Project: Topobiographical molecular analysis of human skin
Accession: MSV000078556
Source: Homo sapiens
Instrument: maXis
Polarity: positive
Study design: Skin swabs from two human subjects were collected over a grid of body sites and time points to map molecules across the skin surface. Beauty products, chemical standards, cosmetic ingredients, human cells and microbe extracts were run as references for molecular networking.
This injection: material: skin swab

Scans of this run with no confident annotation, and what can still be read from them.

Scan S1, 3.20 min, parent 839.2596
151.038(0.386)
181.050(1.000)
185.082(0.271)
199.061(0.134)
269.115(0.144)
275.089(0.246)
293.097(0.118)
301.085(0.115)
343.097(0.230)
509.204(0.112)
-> C38H47O21+; most likely C38H46O21 as [M+H]+. No structure assigned. This scan alone may not settle the call.

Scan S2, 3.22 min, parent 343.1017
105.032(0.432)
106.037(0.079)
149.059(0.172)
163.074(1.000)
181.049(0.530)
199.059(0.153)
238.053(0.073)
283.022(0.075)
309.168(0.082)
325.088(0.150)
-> Precursor loses H2O to 325.088, C6H10O5 to 181.049. C15H19O9+; most likely C15H20O10 as [M+H-H2O]+. No structure assigned. This scan alone may not settle the call.
Structure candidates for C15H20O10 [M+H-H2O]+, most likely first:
COc1cc(C(=O)OCC2OC(O)C(O)C(O)C2O)cc(OC)c1O: 42%
Benzoic acid + 1O, 2MeO, O-Hex, COc1cc(C(=O)OC2OC(CO)C(O)C(O)C2O)cc(OC)c1O: 8%
COc1cc(C(=O)OC2C(O)OC(CO)C(O)C2O)cc(OC)c1O: 4%
COc1cc(C(=O)OCC(O)C(O)C(O)C(O)C=O)cc(OC)c1O (in silico): 3%
none of these: 43%

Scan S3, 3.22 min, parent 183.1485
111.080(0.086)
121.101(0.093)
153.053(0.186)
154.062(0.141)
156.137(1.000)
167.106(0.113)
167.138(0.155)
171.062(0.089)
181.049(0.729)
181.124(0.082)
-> Precursor loses HCN to 156.137. Best ion formula, uncertain: C10H19N2O+. This scan alone may not settle the call.

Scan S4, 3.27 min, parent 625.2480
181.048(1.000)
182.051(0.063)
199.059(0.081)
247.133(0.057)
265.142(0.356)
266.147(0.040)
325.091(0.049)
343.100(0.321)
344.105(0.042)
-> Assigned ions: 343.100 C15H19O9+, 265.142 C15H21O4+, 181.048 C9H9O4+. Tentatively COc1cc(C(=O)OCC2OC(OC3CC4(C)COC(C)(C3)C4(O)C=CC(C)=CC(=O)O)C(O)C(O)C2O)cc(OC)c1O or a related isomer (C30H40O14, [M+H]+).
Structure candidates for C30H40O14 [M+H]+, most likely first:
COc1cc(C(=O)OCC2OC(OC3CC4(C)COC(C)(C3)C4(O)C=CC(C)=CC(=O)O)C(O)C(O)C2O)cc(OC)c1O: 60%
none of these: 40%

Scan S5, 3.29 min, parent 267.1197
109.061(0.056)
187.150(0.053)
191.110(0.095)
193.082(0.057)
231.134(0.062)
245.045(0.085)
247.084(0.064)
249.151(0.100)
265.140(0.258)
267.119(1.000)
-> Best ion formula, uncertain: C14H19O5+. This scan alone may not settle the call.

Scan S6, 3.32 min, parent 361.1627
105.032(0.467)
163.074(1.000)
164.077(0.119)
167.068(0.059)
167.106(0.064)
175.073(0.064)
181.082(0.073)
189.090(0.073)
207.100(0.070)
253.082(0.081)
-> Best ion formula, uncertain: C20H25O6+.

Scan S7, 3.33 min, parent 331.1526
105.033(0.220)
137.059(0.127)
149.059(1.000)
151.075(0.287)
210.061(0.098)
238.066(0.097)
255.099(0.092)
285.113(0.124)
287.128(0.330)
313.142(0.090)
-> C19H23O5+; most likely C19H22O5 as [M+H]+. No structure assigned.

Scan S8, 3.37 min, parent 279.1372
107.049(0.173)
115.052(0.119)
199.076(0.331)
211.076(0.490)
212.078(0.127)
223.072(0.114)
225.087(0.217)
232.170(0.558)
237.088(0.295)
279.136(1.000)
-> Precursor loses C3H6 to 237.088, C4H8 to 223.072, C5H8 to 211.076. Best ion formula, uncertain: C19H19O2+. May be an in-source fragment.

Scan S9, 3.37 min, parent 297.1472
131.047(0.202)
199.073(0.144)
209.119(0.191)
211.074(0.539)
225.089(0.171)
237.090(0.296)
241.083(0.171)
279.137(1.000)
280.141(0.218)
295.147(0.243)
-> Precursor loses H2O to 279.137, C4H8 to 241.083. C19H21O3+; most likely C19H20O3 as [M+H]+. No structure assigned. This scan alone may not settle the call.

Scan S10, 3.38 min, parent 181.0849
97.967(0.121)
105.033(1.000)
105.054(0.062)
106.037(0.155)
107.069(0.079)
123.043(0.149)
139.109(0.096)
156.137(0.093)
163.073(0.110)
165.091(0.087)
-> Precursor loses H2O to 163.073. Best ion formula, uncertain: C10H13O3+.
Structure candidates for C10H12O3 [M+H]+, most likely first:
2-hydroxypropyl benzoate, CC(O)COC(=O)c1ccccc1: 38%
none of these: 62%

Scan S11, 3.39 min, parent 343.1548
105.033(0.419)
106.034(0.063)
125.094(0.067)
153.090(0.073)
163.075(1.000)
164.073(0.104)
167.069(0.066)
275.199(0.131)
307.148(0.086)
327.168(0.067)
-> Fragment formulas: 167.069 C9H11O3+, 163.075 C10H11O2+, 153.090 C9H13O2+, 125.094 C8H13O+, 105.033 C7H5O+. Likely Di(propylene glycol) dibenzoate, CC(COCC(C)OC(=O)c1ccccc1)OC(=O)c1ccccc1 or a close isomer (C20H22O5, [M+H]+).
Structure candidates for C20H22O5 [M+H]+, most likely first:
Di(propylene glycol) dibenzoate, CC(COCC(C)OC(=O)c1ccccc1)OC(=O)c1ccccc1: 43%
3-(3-benzoyloxypropoxy)propyl benzoate, O=C(OCCCOCCCOC(=O)c1ccccc1)c1ccccc1: 8%
2-(2-benzoyloxypropoxy)propyl benzoate, CC(COC(=O)c1ccccc1)OCC(C)OC(=O)c1ccccc1: 7%
none of these: 42%

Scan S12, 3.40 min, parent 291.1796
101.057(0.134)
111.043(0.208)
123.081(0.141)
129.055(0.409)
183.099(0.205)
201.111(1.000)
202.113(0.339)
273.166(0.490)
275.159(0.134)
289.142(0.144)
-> Precursor loses H2O to 273.166. Best ion formula, uncertain: C14H27O6+.
Structure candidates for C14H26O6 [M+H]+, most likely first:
AA-BD2 linear, O=C(CCCCC(=O)OCCCCO)OCCCCO: 8%
bis(2-hydroxybutyl) hexanedioate, CCC(O)COC(=O)CCCCC(=O)OCC(O)CC: 4%
none of these: 88%

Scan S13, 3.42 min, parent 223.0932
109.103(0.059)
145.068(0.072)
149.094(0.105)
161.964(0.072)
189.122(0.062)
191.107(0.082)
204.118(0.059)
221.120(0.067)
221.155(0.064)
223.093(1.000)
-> Precursor loses C2H2O3 to 149.094. The ion is C10H16NaO4+. This ion alone may not settle the call.

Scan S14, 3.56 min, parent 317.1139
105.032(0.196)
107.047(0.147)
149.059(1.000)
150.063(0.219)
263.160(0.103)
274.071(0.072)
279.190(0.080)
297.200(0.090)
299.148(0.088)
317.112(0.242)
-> C19H18NaO3+; most likely C19H18O3 as [M+Na]+. No structure assigned. This ion alone may not settle the call.

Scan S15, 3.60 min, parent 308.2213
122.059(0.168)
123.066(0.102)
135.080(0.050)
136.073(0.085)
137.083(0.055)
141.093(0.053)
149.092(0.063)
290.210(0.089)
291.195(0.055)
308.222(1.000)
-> Precursor loses NH3 to 291.195, H2O to 290.210. Peaks explained: 291.195 C18H27O3+, 290.210 C18H28NO2+, 135.080 C9H11O+, 122.059 C7H8NO+. Best ion formula, uncertain: C18H30NO3+.

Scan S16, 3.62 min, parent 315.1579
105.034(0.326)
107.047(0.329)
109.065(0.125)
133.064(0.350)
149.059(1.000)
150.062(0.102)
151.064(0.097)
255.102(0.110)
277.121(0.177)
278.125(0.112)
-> Best ion formula, uncertain: C19H23O4+.
Structure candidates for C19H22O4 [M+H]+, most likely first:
Platyphyllonol, O=C(CCc1ccc(O)cc1)CC(O)CCc1ccc(O)cc1: 4%
OCCc1ccccc1OCCCc1cc2c(cc1O)CCO2: 3%
OCCc1ccc(OCCCc2cc3c(cc2O)CCO3)cc1: 3%
none of these: 90%

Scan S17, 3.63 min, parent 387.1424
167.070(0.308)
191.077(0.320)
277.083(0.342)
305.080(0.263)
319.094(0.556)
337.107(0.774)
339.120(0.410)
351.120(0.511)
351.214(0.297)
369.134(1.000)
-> Precursor loses 2 H2O to 351.120. Peaks explained: 369.134 C21H21O6+, 337.107 C20H17O5+, 319.094 C20H15O4+. Best ion formula, uncertain: C21H23O7+.

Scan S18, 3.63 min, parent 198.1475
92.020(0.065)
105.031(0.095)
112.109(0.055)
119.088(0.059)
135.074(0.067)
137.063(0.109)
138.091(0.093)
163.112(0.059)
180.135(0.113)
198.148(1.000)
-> Precursor loses H2O to 180.135. Best ion formula, uncertain: C11H20NO2+. This scan alone may not settle the call.

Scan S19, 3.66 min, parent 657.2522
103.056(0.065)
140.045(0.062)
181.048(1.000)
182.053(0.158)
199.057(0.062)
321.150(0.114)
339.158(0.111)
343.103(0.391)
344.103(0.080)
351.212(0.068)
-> Best ion formula, uncertain: C34H41O13+.

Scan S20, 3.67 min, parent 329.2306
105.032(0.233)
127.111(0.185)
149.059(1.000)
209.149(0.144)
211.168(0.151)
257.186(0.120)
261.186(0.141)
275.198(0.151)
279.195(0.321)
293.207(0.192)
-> Precursor loses 2 H2O to 293.207, 3 H2O to 275.198. Best ion formula, uncertain: C18H33O5+. This scan alone may not settle the call.

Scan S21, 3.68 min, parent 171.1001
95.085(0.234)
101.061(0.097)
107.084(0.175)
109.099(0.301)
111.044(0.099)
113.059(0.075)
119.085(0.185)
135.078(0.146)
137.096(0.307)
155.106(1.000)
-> Precursor loses 2 H2O to 135.078, CH2O2 + H2O to 107.084. Best ion formula, uncertain: C9H15O3+. This scan alone may not settle the call.

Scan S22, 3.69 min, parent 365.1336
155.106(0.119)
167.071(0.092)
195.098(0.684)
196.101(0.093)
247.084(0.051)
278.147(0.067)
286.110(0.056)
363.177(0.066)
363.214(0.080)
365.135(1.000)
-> Tentatively Di(propylene glycol) dibenzoate, CC(COCC(C)OC(=O)c1ccccc1)OC(=O)c1ccccc1 or a related isomer (C20H22O5, [M+Na]+). This ion alone may not settle the call.

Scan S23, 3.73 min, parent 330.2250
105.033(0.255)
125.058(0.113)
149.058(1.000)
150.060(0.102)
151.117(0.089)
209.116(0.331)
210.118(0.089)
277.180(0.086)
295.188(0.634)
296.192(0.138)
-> Precursor loses H2O + NH3 to 295.188. Best ion formula, uncertain: C17H32NO5+.

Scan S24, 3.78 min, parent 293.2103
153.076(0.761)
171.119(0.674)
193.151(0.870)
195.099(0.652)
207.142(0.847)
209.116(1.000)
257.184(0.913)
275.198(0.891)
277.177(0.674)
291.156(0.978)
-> Precursor loses H2O to 275.198. The ion is C18H29O3+. This scan alone may not settle the call.

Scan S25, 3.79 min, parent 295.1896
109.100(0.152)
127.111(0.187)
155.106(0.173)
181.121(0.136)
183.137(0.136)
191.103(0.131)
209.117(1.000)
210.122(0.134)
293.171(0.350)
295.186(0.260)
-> Best ion formula, uncertain: C17H27O4+.

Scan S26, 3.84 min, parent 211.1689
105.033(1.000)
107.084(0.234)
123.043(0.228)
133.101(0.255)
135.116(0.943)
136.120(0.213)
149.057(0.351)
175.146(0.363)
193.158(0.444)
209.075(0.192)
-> Precursor loses H2O to 193.158, 2 H2O to 175.146. The ion is C13H23O2+.

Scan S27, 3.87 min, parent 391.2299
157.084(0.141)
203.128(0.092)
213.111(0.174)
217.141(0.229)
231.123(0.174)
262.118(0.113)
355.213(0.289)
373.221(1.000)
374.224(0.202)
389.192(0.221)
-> Precursor loses H2O to 373.221. Best ion formula, uncertain: C19H35O8+.

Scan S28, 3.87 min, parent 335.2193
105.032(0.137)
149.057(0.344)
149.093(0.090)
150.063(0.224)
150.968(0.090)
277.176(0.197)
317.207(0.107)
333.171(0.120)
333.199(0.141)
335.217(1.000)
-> Precursor loses H2O to 317.207. Best ion formula, uncertain: C20H31O4+. This scan alone may not settle the call.

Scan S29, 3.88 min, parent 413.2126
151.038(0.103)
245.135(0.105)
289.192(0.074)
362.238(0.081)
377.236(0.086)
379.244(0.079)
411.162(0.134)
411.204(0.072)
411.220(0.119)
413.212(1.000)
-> The ion is C19H34NaO8+. This ion alone may not settle the call.

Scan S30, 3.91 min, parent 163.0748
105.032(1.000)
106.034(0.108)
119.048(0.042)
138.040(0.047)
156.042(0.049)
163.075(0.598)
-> Main product ions: 119.048 C8H7O+, 105.032 C7H5O+. Best ion formula, uncertain: C10H11O2+. May be an in-source fragment.

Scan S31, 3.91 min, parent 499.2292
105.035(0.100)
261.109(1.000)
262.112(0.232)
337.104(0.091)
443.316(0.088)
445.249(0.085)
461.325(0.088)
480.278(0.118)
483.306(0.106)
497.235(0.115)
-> Best ion formula, uncertain: C26H36NaO8+. This scan alone may not settle the call.

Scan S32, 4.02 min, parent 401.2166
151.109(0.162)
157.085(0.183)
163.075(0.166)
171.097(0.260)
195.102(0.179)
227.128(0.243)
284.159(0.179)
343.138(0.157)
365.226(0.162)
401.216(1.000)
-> Best ion formula, uncertain: C20H33O8+. This scan alone may not settle the call.

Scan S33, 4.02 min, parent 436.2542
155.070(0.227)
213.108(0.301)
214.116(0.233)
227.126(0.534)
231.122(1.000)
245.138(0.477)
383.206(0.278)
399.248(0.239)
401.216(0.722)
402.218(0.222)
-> Precursor loses H2O + NH3 to 401.216. Best ion formula, uncertain: C20H38NO9+.

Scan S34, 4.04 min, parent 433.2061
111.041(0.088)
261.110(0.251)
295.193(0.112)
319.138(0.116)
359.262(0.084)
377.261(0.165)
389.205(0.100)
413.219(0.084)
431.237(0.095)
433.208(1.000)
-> The ion is C20H33O10+. This scan alone may not settle the call.
